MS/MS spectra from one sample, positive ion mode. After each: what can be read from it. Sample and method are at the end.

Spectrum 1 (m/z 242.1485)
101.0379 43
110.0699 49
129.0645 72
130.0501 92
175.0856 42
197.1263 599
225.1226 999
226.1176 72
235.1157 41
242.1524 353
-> Ion formula probably C11H20N3O3+. This scan alone may not settle the call. Confidence 0.83. Eluted at 91 s.
Peaks: 101.0379 C8H5+ | 110.0699 C5H8N3+ | 129.0645 C5H9N2O2+ | 130.0501 C5H8NO3+ | 175.0856 C10H11N2O+ (loss of CH9NO2) | 197.1263 C10H17N2O2+ (loss of CH3NO) | 225.1226 C11H17N2O3+ (loss of NH3) | 226.1176 C10H16N3O3+ (loss of CH4) | 242.1524 C11H20N3O3+ (precursor)

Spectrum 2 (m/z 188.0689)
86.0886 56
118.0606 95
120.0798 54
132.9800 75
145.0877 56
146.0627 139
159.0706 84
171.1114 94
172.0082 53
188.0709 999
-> Ion formula probably C11H10NO2+. This scan alone may not settle the call. Eluted at 91 s.

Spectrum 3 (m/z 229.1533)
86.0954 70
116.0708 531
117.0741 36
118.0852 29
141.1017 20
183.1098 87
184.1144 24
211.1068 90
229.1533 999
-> C11H21N2O3+; most likely C11H20N2O3 as [M+H]+. No structure assigned. Likely class: Carboxylic acids and derivatives. This scan alone may not settle the call. Confidence 0.92. Eluted at 92 s.
Peaks: 86.0954 C5H12N+ | 116.0708 C5H10NO2+ | 118.0852 C5H12NO2+ | 229.1533 C11H21N2O3+ (precursor)

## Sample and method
Organism or sample type: Staphylococcus pasteuri
Mass spectrometer: maXis
Setting: healthy human skin isolate
Material: bacterial culture supernatant extract
Medium: Tryptic Soy Broth
Extract: methanol
Data set: Staphylococcus healthy skin isolates
